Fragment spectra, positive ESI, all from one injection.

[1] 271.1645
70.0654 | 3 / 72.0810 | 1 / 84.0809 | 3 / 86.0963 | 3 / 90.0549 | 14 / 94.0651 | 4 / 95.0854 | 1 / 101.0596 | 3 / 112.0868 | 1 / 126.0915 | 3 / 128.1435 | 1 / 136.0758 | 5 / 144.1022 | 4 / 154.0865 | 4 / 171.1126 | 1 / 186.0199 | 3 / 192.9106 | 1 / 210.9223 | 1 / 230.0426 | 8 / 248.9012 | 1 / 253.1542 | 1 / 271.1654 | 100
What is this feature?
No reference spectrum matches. Formula: undetermined. Low-mass fragments fit 154.0865 C8H12NO2+, 144.1022 C7H14NO2+, 136.0758 C8H10NO+, 128.1435 C8H18N+, 126.0915 C7H12NO+, 112.0868 C5H10N3+, 95.0854 C7H11+, 94.0651 C6H8N+, 90.0549 C3H8NO2+, 86.0963 C5H12N+, 84.0809 C5H10N+, 72.0810 C4H10N+, 70.0654 C4H8N+. Possible markers: 136.0758 (tyrosine immonium), 86.0963 (leucine or isoleucine immonium), 84.0809 (lysine or pipecolate immonium). Elutes at 88 s.

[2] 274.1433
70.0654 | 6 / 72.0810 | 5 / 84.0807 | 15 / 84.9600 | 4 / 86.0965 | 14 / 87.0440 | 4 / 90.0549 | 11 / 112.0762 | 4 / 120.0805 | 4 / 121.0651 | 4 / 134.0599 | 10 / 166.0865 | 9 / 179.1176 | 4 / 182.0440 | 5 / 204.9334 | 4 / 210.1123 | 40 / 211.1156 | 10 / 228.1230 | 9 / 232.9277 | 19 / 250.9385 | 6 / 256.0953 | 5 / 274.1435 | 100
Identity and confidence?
Best ion formula, uncertain: C16H20NO3+. Elutes at 80 s.
Peak assignments: 70.0654: C4H8N+; 72.0810: C4H10N+; 84.0807: C5H10N+ (C11H10O3 lost); 86.0965: C5H12N+ (C11H8O3 lost); 87.0440: C4H7O2+ (C12H13NO lost); 90.0549: C3H8NO2+ (C13H12O lost); 112.0762: C6H10NO+ (C10H10O2 lost); 120.0805: C8H10N+ (C8H10O3 lost); 121.0651: C8H9O+ (C8H11NO2 lost); 134.0599: C8H8NO+ (C8H12O2 lost); 166.0865: C9H12NO2+ (C7H8O lost); 210.1123: C11H16NO3+ (C5H4 lost); 274.1435: precursor

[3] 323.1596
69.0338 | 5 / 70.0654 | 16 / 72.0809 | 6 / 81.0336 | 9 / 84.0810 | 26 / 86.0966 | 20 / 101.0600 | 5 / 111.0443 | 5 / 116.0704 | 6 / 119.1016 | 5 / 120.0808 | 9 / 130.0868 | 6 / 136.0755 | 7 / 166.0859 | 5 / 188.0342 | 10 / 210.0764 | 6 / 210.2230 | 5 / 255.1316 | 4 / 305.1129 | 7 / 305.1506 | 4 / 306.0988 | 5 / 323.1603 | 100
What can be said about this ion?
Best ion formula, uncertain: C16H23N2O5+. Elutes at 81 s.
Peak assignments: 69.0338: C4H5O+; 70.0654: C4H8N+; 72.0809: C4H10N+; 81.0336: C5H5O+; 84.0810: C5H10N+; 86.0966: C5H12N+; 101.0600: C5H9O2+; 111.0443: C6H7O2+; 116.0704: C5H10NO2+; 120.0808: C8H10N+; 130.0868: C6H12NO2+ (C10H11NO3 lost); 136.0755: C8H10NO+ (C8H13NO4 lost); 166.0859: C9H12NO2+ (C7H11NO3 lost); 210.0764: C10H12NO4+ (C6H11NO lost); 305.1506: C16H21N2O4+ (H2O lost); 323.1603: precursor
Structure candidates for C16H22N2O5 [M+H]+, most likely first: 0.13 2-[2-(formyloxyamino)hexanoylamino]-3-phenylpropanoic acid, CCCCC(NOC=O)C(=O)NC(Cc1ccccc1)C(=O)O; 0.87 not listed

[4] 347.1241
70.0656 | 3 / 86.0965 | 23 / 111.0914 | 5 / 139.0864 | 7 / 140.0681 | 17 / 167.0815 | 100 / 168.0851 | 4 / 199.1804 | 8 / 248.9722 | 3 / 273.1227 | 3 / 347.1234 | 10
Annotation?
Best ion formula, uncertain: C17H19N2O6+. This spectrum alone may not be enough to confirm it. Elutes at 89 s.
Peak assignments: 86.0965: C5H12N+; 111.0914: C6H11N2+; 139.0864: C7H11N2O+; 167.0815: C8H11N2O2+ (C9H8O4 lost); 347.1234: precursor
Structure candidates for C17H18N2O6 [M+H]+, most likely first: 0.10 O=C(O)c1cc2c([nH]c3ccccc32)c(C(O)CC(O)C(O)CO)n1 (in silico); 0.90 not listed

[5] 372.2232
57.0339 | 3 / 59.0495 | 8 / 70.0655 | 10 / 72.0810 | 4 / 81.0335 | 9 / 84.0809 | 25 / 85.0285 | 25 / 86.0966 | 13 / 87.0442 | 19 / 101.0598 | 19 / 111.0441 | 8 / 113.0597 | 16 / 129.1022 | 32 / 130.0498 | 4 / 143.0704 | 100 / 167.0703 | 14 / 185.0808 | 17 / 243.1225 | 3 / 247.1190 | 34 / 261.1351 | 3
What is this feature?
Best ion formula, uncertain: C15H34NO9+. Elutes at 77 s.
Peak assignments: 59.0495: C3H7O+; 81.0335: C5H5O+; 85.0285: C4H5O2+; 87.0442: C4H7O2+; 101.0598: C5H9O2+; 111.0441: C6H7O2+; 113.0597: C6H9O2+; 143.0704: C7H11O3+; 167.0703: C9H11O3+; 185.0808: C9H13O4+ (C6H21NO5 lost)

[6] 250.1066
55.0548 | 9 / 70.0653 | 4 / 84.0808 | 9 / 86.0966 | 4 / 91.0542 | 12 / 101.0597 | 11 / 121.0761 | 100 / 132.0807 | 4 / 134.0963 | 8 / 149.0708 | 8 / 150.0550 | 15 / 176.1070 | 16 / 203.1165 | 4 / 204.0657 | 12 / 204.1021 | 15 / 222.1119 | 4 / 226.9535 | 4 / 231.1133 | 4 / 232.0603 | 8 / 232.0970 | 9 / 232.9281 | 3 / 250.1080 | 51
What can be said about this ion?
Best ion formula, uncertain: C13H16NO4+. Elutes at 80 s.

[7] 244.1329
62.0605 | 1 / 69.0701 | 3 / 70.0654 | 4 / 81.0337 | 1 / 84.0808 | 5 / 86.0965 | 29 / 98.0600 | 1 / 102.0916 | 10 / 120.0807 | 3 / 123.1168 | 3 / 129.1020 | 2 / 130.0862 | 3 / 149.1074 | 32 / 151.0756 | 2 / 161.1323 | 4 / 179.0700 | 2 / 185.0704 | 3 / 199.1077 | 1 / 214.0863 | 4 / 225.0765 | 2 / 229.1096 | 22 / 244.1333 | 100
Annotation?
Ion formula C15H18NO2+; adduct and structure open. Elutes at 84 s.
Peak assignments: 62.0605: C2H8NO+ (C13H10O lost); 69.0701: C5H9+ (C10H9NO2 lost); 70.0654: C4H8N+ (C11H10O2 lost); 81.0337: C5H5O+ (C10H13NO lost); 84.0808: C5H10N+ (C10H8O2 lost); 86.0965: C5H12N+ (C10H6O2 lost); 98.0600: C5H8NO+ (C10H10O lost); 102.0916: C5H12NO+ (C10H6O lost); 120.0807: C8H10N+ (C7H8O2 lost); 123.1168: C9H15+ (C6H3NO2 lost); 130.0862: C6H12NO2+ (C9H6 lost); 151.0756: C9H11O2+ (C6H7N lost); 161.1323: C12H17+ (C3HNO2 lost); 214.0863: C13H12NO2+ (C2H6 lost); 229.1096: C14H15NO2+•; 244.1333: precursor
Structure candidates for C15H17NO2 [M+H]+, most likely first: 0.11 4-methoxy-N-(4-methoxyphenyl)-N-methylaniline, COc1ccc(N(C)c2ccc(OC)cc2)cc1; 0.89 not listed

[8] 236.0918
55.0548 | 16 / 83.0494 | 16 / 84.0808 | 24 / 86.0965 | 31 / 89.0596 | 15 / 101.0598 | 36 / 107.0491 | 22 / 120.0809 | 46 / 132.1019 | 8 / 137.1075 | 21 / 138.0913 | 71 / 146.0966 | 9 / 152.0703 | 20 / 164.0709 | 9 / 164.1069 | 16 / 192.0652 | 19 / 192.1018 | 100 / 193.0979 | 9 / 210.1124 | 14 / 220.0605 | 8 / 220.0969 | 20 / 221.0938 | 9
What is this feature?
Best ion formula, uncertain: C12H14NO4+. Elutes at 79 s.
Peak assignments: 55.0548: C4H7+ (C8H7NO4 lost); 83.0494: C5H7O+ (C7H7NO3 lost); 84.0808: C5H10N+ (C7H4O4 lost); 89.0596: C4H9O2+ (C8H5NO2 lost); 101.0598: C5H9O2+ (C7H5NO2 lost); 107.0491: C7H7O+ (C5H7NO3 lost); 120.0809: C8H10N+ (C4H4O4 lost); 138.0913: C8H12NO+ (C4H2O3 lost); 146.0966: C10H12N+ (C2H2O4 lost); 152.0703: C8H10NO2+ (C4H4O2 lost); 164.0709: C9H10NO2+ (C3H4O2 lost); 164.1069: C10H14NO+ (C2O3 lost); 192.0652: C10H10NO3+ (C2H4O lost); 192.1018: C11H14NO2+ (CO2 lost); 220.0605: C11H10NO4+ (CH4 lost)

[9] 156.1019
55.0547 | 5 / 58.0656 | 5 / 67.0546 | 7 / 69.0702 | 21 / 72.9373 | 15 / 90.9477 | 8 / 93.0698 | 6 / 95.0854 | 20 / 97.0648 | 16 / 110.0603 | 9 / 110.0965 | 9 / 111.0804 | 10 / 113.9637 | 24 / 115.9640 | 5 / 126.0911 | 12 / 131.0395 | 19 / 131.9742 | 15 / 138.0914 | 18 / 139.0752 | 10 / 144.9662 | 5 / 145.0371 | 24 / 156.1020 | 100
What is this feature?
Ion formula C8H14NO2+; adduct and structure open. Elutes at 89 s.
Peak assignments: 55.0547: C4H7+ (C4H7NO2 lost); 58.0656: C3H8N+ (C5H6O2 lost); 67.0546: C5H7+ (C3H7NO2 lost); 69.0702: C5H9+ (C3H5NO2 lost); 93.0698: C7H9+ (CH5NO2 lost); 95.0854: C7H11+ (CH3NO2 lost); 97.0648: C6H9O+ (C2H5NO lost); 110.0603: C6H8NO+ (C2H6O lost); 110.0965: C7H12N+ (CH2O2 lost); 111.0804: C7H11O+ (CH3NO lost); 126.0911: C7H12NO+ (CH2O lost); 138.0914: C8H12NO+ (H2O lost); 139.0752: C8H11O2+ (NH3 lost); 156.1020: precursor

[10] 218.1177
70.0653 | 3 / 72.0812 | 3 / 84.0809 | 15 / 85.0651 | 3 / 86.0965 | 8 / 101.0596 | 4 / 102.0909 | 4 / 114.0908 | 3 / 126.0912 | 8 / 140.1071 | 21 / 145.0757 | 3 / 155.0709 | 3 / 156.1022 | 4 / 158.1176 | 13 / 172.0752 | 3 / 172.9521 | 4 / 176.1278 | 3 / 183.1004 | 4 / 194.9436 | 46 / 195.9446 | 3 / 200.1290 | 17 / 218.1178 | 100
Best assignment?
Best ion formula, uncertain: C13H16NO2+. May be an in-source fragment. Elutes at 79 s.

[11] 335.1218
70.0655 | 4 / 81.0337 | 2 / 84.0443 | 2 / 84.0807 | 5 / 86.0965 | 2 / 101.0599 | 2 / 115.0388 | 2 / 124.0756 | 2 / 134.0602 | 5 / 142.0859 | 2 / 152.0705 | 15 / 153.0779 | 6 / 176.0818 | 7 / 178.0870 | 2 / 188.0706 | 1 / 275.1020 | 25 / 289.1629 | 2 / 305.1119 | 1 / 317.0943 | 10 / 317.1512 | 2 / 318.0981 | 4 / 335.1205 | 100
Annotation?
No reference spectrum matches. Formula: undetermined. Losses from the precursor: C2H4O2 to 275.1020. Low-mass fragments fit 115.0388 C5H7O3+, 101.0599 C5H9O2+, 86.0965 C5H12N+, 84.0807 C5H10N+, 84.0443 C4H6NO+, 81.0337 C5H5O+, 70.0655 C4H8N+. Possible markers: 84.0807 (lysine or pipecolate immonium), 70.0655 (proline immonium). Elutes at 88 s.

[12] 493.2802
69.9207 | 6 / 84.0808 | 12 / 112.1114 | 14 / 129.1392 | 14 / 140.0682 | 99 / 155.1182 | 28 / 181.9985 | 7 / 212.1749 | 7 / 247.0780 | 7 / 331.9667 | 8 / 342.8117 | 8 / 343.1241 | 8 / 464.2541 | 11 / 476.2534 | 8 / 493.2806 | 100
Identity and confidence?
Ion formula C28H37N4O4+; adduct and structure open. This scan alone may not settle the call. Elutes at 80 s.

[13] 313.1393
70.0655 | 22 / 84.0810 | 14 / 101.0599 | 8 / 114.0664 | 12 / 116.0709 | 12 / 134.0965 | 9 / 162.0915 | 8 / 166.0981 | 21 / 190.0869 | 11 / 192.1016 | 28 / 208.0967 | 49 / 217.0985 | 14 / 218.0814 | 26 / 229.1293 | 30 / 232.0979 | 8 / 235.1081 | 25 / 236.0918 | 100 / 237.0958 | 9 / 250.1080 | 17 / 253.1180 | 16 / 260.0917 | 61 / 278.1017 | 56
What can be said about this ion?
Ion C14H21N2O6+, likely [M+H]+ of C14H20N2O6; structure open. Elutes at 86 s.
Peak assignments: 70.0655: C4H8N+; 84.0810: C5H10N+; 101.0599: C5H9O2+; 116.0709: C5H10NO2+ (C9H11NO4 lost); 134.0965: C9H12N+ (C5H9NO6 lost); 162.0915: C10H12NO+ (C4H9NO5 lost); 166.0981: C10H14O2+•; 190.0869: C11H12NO2+ (C3H9NO4 lost); 192.1016: C11H14NO2+ (C3H7NO4 lost); 208.0967: C11H14NO3+ (C3H7NO3 lost); 218.0814: C12H12NO3+ (C2H9NO3 lost); 232.0979: C13H14NO3+ (CH7NO3 lost); 235.1081: C12H15N2O3+ (C2H6O3 lost); 236.0918: C12H14NO4+ (C2H7NO2 lost); 250.1080: C13H16NO4+ (CH5NO2 lost); 253.1180: C12H17N2O4+ (C2H4O2 lost); 260.0917: C14H14NO4+ (2 H2O + NH3 lost); 278.1017: C14H16NO5+ (H2O + NH3 lost)

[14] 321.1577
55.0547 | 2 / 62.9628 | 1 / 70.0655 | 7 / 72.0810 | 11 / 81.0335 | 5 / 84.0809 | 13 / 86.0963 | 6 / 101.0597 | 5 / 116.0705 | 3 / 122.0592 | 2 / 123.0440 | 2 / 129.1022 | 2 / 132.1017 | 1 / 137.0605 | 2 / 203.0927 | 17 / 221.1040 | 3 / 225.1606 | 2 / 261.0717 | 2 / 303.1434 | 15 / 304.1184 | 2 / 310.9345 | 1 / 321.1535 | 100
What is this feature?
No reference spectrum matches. Formula: undetermined. Low-mass fragments fit 137.0605 C8H9O2+, 116.0705 C5H10NO2+, 86.0963 C5H12N+, 84.0809 C5H10N+, 72.0810 C4H10N+, 70.0655 C4H8N+, 55.0547 C4H7+. Possible markers: 86.0963 (leucine or isoleucine immonium), 84.0809 (lysine or pipecolate immonium), 70.0655 (proline immonium). Elutes at 86 s.

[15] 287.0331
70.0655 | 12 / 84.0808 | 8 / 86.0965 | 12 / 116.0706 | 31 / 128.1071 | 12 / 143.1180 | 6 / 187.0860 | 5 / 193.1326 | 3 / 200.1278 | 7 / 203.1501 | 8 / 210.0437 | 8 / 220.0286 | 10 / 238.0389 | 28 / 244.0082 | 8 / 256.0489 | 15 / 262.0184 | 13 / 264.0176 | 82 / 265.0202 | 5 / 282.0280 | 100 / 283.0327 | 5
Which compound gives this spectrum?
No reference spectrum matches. Formula: undetermined. Low-mass fragments fit 86.0965 C5H12N+, 84.0808 C5H10N+, 70.0655 C4H8N+. Elutes at 89 s.

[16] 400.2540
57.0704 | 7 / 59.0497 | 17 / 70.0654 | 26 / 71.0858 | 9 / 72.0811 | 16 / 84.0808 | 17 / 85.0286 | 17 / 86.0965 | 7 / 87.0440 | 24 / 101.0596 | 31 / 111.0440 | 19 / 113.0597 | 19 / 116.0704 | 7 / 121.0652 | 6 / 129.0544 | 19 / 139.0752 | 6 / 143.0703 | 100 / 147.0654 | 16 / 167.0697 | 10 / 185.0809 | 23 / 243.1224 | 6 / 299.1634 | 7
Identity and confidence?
Best ion formula, uncertain: C17H38NO9+. Elutes at 84 s.
Peak assignments: 57.0704: C4H9+; 59.0497: C3H7O+; 71.0858: C5H11+; 85.0286: C4H5O2+; 87.0440: C4H7O2+; 101.0596: C5H9O2+; 111.0440: C6H7O2+; 113.0597: C6H9O2+; 121.0652: C8H9O+; 129.0544: C6H9O3+; 139.0752: C8H11O2+; 143.0703: C7H11O3+; 147.0654: C6H11O4+; 167.0697: C9H11O3+; 185.0809: C9H13O4+

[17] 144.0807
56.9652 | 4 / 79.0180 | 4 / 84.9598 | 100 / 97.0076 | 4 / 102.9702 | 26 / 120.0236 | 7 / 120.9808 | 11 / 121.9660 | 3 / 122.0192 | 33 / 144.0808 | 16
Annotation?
Best ion formula, uncertain: C10H10N+. Some main peaks are unassigned, so the spectrum may be mixed. Elutes at 89 s.

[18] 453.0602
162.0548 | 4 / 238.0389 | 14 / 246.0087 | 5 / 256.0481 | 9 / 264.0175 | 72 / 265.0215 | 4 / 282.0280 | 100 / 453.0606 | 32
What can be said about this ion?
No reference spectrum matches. Formula candidates: C18H17N2O10S+, score 0.40. Elutes at 91 s.

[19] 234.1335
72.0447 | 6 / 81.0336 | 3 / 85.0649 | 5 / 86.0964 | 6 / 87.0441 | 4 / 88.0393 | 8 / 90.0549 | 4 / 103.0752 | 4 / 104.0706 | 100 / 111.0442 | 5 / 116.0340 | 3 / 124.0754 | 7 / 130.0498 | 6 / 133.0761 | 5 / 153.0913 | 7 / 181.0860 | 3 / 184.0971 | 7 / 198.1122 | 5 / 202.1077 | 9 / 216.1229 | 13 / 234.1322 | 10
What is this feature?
Tentatively Methyl pantothenate, COC(=O)CCNC(=O)C(O)C(C)(C)CO (C10H19NO5, [M+H]+). Class: Carboxylic acids and derivatives. Elutes at 88 s.
Peak assignments: 72.0447: C3H6NO+ (C7H14O4 lost); 85.0649: C5H9O+ (C5H11NO4 lost); 86.0964: C5H12N+ (C5H8O5 lost); 87.0441: C4H7O2+ (C6H13NO3 lost); 88.0393: C3H6NO2+ (C7H14O3 lost); 104.0706: C4H10NO2+ (C6H10O3 lost); 111.0442: C6H7O2+ (C4H13NO3 lost); 124.0754: C7H10NO+ (C3H10O4 lost); 130.0498: C5H8NO3+ (C5H12O2 lost); 153.0913: C9H13O2+ (CH7NO3 lost); 184.0971: C9H14NO3+ (CH6O2 lost); 198.1122: C10H16NO3+ (2 H2O lost); 202.1077: C9H16NO4+ (CH4O lost); 216.1229: C10H18NO4+ (H2O lost); 234.1322: precursor
Structure candidates for C10H19NO5 [M+H]+, most likely first: 0.63 Methyl pantothenate, COC(=O)CCNC(=O)C(O)C(C)(C)CO; 0.37 not listed

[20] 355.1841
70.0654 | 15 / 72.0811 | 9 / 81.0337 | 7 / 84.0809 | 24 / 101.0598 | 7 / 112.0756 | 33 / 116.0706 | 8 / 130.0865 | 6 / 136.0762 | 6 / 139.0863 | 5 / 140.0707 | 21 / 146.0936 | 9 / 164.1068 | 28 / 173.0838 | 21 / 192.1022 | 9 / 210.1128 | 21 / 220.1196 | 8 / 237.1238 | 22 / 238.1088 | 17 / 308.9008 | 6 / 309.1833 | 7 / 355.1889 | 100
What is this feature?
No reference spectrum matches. Formula: undetermined. Low-mass fragments fit 140.0707 C7H10NO2+, 136.0762 C8H10NO+, 130.0865 C6H12NO2+, 116.0706 C5H10NO2+, 101.0598 C5H9O2+, 84.0809 C5H10N+, 81.0337 C5H5O+, 72.0811 C4H10N+, 70.0654 C4H8N+. Possible markers: 136.0762 (tyrosine immonium), 84.0809 (lysine or pipecolate immonium), 70.0654 (proline immonium). Elutes at 83 s.

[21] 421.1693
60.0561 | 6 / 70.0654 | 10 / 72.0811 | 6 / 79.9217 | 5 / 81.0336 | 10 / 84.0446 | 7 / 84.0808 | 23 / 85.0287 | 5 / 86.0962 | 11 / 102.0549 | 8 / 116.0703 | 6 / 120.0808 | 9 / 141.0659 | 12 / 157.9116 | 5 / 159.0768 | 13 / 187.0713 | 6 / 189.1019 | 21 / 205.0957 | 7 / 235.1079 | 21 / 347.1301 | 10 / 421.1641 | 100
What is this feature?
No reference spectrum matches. Formula: undetermined. Low-mass fragments fit 141.0659 C6H9N2O2+, 120.0808 C8H10N+, 116.0703 C5H10NO2+, 102.0549 C4H8NO2+, 86.0962 C5H12N+, 85.0287 C4H5O2+, 84.0808 C5H10N+, 84.0446 C4H6NO+, 72.0811 C4H10N+, 70.0654 C4H8N+. Possible markers: 120.0808 (phenylalanine immonium), 86.0962 (leucine or isoleucine immonium), 84.0808 (lysine or pipecolate immonium). Elutes at 82 s.

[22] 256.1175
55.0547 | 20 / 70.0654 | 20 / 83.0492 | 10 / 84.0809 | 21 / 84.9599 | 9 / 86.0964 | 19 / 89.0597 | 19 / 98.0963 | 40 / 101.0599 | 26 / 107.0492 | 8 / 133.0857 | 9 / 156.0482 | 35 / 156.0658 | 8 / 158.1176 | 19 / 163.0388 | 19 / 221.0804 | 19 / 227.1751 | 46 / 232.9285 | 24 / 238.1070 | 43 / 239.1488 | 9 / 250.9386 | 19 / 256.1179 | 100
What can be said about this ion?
Best ion formula, uncertain: C12H18NO5+. Elutes at 87 s.
Peak assignments: 55.0547: C4H7+; 70.0654: C4H8N+ (C8H10O5 lost); 83.0492: C5H7O+ (C7H11NO4 lost); 84.0809: C5H10N+ (C7H8O5 lost); 86.0964: C5H12N+ (C7H6O5 lost); 89.0597: C4H9O2+ (C8H9NO3 lost); 98.0963: C6H12N+ (C6H6O5 lost); 101.0599: C5H9O2+ (C7H9NO3 lost); 107.0492: C7H7O+ (C5H11NO4 lost); 133.0857: C6H13O3+ (C6H5NO2 lost); 156.0658: C7H10NO3+ (C5H8O2 lost); 158.1176: C8H16NO2+ (C4H2O3 lost); 163.0388: C9H7O3+ (C3H11NO2 lost); 221.0804: C12H13O4+ (H2O + NH3 lost); 238.1070: C12H16NO4+ (H2O lost); 256.1179: precursor
Structure candidates, most likely first: 0.07 Velaresol, O=Cc1c(O)cccc1OCCCCC(=O)O as [M+NH4]+; 0.03 5-(4-amino-3,5-dihydroxy-2-methylphenoxy)pentanoic acid, Cc1c(OCCCCC(=O)O)cc(O)c(N)c1O as [M+H]+; 0.90 not listed

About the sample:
Organism or sample type: Homo sapiens
Acquired on: Q Exactive
Preparation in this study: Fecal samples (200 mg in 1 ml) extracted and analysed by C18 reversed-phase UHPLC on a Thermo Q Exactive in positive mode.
Material: stool
Treatment: stored dry (no buffer)
Method: C18 RP UHPLC positive, Q Exactive
Project: Neurogerm Core buffer-stored samples.
